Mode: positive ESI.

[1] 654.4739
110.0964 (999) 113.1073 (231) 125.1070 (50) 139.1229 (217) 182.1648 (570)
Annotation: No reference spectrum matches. No formula scored well. By mass alone: 139.1229 C8H15N2+, 125.1070 C7H13N2+, 113.1073 C6H13N2+, 110.0964 C7H12N+. Observed at 2339 s.

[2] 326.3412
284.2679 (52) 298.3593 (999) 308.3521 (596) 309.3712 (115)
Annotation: Ion formula probably C21H44NO+. A better scan would help confirm this. Observed at 2347 s.

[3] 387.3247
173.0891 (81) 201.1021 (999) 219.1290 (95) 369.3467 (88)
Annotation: Ion formula probably C24H44NaO2+. This ion alone may not settle the call. Some main peaks are unassigned, so the spectrum may be mixed. Observed at 2348 s.

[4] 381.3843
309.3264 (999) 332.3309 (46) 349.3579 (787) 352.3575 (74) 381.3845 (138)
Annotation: Ion formula probably C24H49N2O+. A better scan would help confirm this. (p = 0.69). Observed at 2351 s.
Peaks: 309.3264: C20H41N2+ | 332.3309: C23H42N+ | 349.3579: C23H45N2+ | 352.3575: C23H46NO+ | 381.3845: precursor

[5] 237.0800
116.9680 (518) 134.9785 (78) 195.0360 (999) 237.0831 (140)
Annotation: Likely calcium adduct ion: CaC8H21O3S+. (p = 0.93). Observed at 2353 s.

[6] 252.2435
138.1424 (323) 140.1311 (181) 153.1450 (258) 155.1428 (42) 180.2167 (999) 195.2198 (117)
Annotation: Ion formula C15H30N3+; adduct and structure open. A better scan would help confirm this. Some main peaks are unassigned, so the spectrum may be mixed. Observed at 2354 s.

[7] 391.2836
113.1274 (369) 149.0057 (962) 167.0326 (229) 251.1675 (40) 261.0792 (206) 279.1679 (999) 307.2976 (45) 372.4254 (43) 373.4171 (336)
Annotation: Ion formula probably C24H39O4+. Some main peaks are unassigned, so the spectrum may be mixed. Observed at 2362 s.

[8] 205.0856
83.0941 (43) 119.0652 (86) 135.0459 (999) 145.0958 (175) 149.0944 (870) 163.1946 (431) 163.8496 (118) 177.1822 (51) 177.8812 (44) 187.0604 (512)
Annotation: Ion formula C12H13O3+; adduct and structure open. A better scan would help confirm this. Some main peaks are unassigned, so the spectrum may be mixed. Observed at 2363 s.

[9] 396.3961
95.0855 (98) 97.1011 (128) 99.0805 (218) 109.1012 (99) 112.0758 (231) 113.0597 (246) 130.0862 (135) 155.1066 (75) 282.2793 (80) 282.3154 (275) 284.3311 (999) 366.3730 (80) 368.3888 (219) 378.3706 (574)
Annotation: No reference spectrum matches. No formula scored well. By mass alone: 109.1012 C8H13+, 97.1011 C7H13+, 95.0855 C7H11+. Observed at 2363 s.

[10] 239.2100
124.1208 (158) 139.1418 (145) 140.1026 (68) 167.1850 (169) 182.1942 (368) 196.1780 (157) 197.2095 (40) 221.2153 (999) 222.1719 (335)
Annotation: Ion formula C14H27N2O+; adduct and structure open. A better scan would help confirm this. Some main peaks are unassigned, so the spectrum may be mixed. Observed at 2364 s.

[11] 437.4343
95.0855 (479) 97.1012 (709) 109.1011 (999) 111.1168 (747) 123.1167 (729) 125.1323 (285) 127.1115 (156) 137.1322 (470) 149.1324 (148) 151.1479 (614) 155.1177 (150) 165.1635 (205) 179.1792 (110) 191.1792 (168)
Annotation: C29H57O2+; most likely C29H56O2 as [M+H]+. No structure assigned. (p = 0.86). Observed at 2366 s.
Peaks: 95.0855: C7H11+ | 97.1012: C7H13+ | 109.1011: C8H13+ | 111.1168: C8H15+ | 123.1167: C9H15+ | 125.1323: C9H17+ | 127.1115: C8H15O+ | 137.1322: C10H17+ | 149.1324: C11H17+ | 151.1479: C11H19+ | 165.1635: C12H21+ | 179.1792: C13H23+ | 191.1792: C14H23+

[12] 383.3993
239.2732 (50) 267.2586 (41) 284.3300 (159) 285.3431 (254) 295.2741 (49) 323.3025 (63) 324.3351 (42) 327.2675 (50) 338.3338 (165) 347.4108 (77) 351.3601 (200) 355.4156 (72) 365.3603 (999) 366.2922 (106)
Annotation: Ion formula C24H51N2O+; adduct and structure open. A better scan would help confirm this. Some main peaks are unassigned, so the spectrum may be mixed. Observed at 2368 s.

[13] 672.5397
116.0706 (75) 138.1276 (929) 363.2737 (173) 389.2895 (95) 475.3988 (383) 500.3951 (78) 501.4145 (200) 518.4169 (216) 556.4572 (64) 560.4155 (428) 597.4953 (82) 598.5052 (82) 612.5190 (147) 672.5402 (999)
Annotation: Reads as inorganic or metal-containing ion. A better scan would help confirm this. (p = 0.77). Observed at 2368 s.

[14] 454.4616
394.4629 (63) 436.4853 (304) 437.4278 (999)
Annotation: Ion formula C29H60NO2+; adduct and structure open. A better scan would help confirm this. Some main peaks are unassigned, so the spectrum may be mixed. Observed at 2370 s.

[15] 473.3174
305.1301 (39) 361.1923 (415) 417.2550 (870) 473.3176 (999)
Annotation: C29H46O3P+; most likely C29H45O3P as [M+H]+. No structure assigned. Class: Benzene and substituted derivatives. (p = 0.70). Observed at 2375 s.
Peaks: 305.1301: C17H22O3P+ | 361.1923: C21H30O3P+ | 417.2550: C25H38O3P+ | 473.3176: precursor
Structure candidates for C29H45O3P [M+H]+, most likely first: CC(C)(C)c1ccc(OP(C)(=O)Oc2ccc(C(C)(C)C)cc2C(C)(C)C)c(C(C)(C)C)c1, p=30% | bis(2,4-ditert-butylphenyl) methyl phosphite, COP(Oc1ccc(C(C)(C)C)cc1C(C)(C)C)Oc1ccc(C(C)(C)C)cc1C(C)(C)C, p=11% | Cc1cc(C(C)(C)C)c(OP(O)Oc2ccc(C(C)(C)C)cc2C(C)(C)C)c(C(C)(C)C)c1, p=4% | Cc1cc(C(C)(C)C)cc(C(C)(C)C)c1OP(O)Oc1ccc(C(C)(C)C)cc1C(C)(C)C, p=3% | not listed, p=52%

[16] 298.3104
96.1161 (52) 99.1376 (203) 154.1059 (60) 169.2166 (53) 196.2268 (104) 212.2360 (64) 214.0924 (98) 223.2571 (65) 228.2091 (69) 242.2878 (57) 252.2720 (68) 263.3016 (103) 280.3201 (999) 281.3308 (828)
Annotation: Ion formula C19H40NO+; adduct and structure open. Observed at 2378 s.

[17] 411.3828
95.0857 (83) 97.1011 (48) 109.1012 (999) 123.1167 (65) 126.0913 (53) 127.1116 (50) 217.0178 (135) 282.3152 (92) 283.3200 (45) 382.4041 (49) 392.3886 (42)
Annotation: C26H51O3+; most likely C26H50O3 as [M+H]+. No structure assigned. (p = 0.78). Observed at 2378 s.
Peaks: 95.0857: C7H11+ | 97.1011: C7H13+ | 109.1012: C8H13+ | 123.1167: C9H15+ | 127.1116: C8H15O+

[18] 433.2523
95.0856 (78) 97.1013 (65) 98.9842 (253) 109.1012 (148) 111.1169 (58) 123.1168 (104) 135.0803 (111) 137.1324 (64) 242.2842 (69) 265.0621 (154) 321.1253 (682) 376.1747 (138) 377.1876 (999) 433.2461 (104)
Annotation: C25H38O4P+; most likely C25H37O4P as [M+H]+. No structure assigned. (p = 0.81). Observed at 2382 s.
Peaks: 95.0856: C7H11+ | 97.1013: C7H13+ | 98.9842: H4O4P+ | 109.1012: C8H13+ | 111.1169: C8H15+ | 123.1168: C9H15+ | 135.0803: C9H11O+ | 137.1324: C10H17+ | 265.0621: C13H14O4P+ | 321.1253: C17H22O4P+ | 377.1876: C21H30O4P+ | 433.2461: precursor

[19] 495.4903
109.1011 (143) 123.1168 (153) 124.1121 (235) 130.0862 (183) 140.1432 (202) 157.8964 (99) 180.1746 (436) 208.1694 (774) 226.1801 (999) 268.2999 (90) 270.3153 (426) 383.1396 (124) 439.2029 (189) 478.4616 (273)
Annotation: Ion formula probably C31H63N2O2+. (p = 0.59). Observed at 2395 s.
Peaks: 109.1011: C8H13+ | 123.1168: C9H15+ | 124.1121: C8H14N+ | 130.0862: C6H12NO2+ | 140.1432: C9H18N+ | 180.1746: C12H22N+ | 208.1694: C13H22NO+ | 226.1801: C13H24NO2+ | 268.2999: C18H38N+ | 270.3153: C18H40N+ | 478.4616: C31H60NO2+

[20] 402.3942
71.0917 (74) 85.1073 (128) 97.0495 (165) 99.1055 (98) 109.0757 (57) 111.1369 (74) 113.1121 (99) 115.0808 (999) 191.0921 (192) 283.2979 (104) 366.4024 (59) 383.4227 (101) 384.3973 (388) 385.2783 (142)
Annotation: Ion formula probably C24H52NO3+. A better scan would help confirm this. Some main peaks are unassigned, so the spectrum may be mixed. Observed at 2400 s.

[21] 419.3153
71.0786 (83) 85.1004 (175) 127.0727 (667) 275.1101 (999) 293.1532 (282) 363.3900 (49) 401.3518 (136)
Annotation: Ion formula probably C26H43O4+. A better scan would help confirm this. Some main peaks are unassigned, so the spectrum may be mixed. Observed at 2403 s.

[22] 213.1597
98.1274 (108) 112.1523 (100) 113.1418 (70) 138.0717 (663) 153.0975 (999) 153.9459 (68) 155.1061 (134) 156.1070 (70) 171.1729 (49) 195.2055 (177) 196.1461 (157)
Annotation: Ion formula C11H21N2O2+; adduct and structure open. A better scan would help confirm this. Some main peaks are unassigned, so the spectrum may be mixed. Observed at 2406 s.

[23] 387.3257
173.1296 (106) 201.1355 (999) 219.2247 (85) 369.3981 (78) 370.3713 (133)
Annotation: Ion formula probably C24H44NaO2+. This ion alone may not settle the call. Some main peaks are unassigned, so the spectrum may be mixed. Observed at 2407 s.

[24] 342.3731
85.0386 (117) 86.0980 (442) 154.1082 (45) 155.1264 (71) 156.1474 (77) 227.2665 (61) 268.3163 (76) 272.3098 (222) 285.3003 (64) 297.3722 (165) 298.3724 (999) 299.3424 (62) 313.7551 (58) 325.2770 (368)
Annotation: Ion formula probably C22H48NO+. A better scan would help confirm this. Some main peaks are unassigned, so the spectrum may be mixed. Observed at 2409 s.

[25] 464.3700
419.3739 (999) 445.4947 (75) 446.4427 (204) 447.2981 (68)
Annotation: Ion formula probably C28H50NO4+. A better scan would help confirm this. (p = 0.74). Observed at 2409 s.
Peaks: 419.3739: C27H49NO2+•

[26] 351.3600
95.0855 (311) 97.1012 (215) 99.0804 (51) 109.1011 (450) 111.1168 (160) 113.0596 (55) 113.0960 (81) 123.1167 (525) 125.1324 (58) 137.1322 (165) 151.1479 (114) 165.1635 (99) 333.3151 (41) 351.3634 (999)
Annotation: Ion formula probably C24H47O+. (p = 0.74). Observed at 2410 s.
Peaks: 95.0855: C7H11+ | 97.1012: C7H13+ | 99.0804: C6H11O+ | 109.1011: C8H13+ | 111.1168: C8H15+ | 113.0960: C7H13O+ | 123.1167: C9H15+ | 125.1324: C9H17+ | 137.1322: C10H17+ | 151.1479: C11H19+ | 165.1635: C12H21+ | 351.3634: precursor

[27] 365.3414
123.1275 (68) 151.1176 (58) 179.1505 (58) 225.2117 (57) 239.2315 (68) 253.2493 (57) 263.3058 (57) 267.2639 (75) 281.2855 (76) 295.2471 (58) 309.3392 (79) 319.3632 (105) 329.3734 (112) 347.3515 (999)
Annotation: Ion formula C24H45O2+; adduct and structure open. A better scan would help confirm this. Some main peaks are unassigned, so the spectrum may be mixed. Observed at 2411 s.

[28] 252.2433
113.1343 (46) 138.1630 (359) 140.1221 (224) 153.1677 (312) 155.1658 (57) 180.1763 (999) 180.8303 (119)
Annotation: Ion formula C15H30N3+; adduct and structure open. A better scan would help confirm this. Some main peaks are unassigned, so the spectrum may be mixed. Observed at 2413 s.

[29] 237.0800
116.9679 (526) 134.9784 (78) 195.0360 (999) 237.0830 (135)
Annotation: Likely calcium adduct ion: CaC8H21O3S+. (p = 0.93). Observed at 2413 s.

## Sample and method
Organism: Homo sapiens
Acquired on: LTQ Orbitrap Velos
Preparation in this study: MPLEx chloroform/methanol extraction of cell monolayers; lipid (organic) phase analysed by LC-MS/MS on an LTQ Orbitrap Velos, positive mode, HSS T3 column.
Material: primary human airway epithelial cells
Method: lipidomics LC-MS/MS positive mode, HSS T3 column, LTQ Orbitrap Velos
Treatment: mock infection
Time: 36 h
Title: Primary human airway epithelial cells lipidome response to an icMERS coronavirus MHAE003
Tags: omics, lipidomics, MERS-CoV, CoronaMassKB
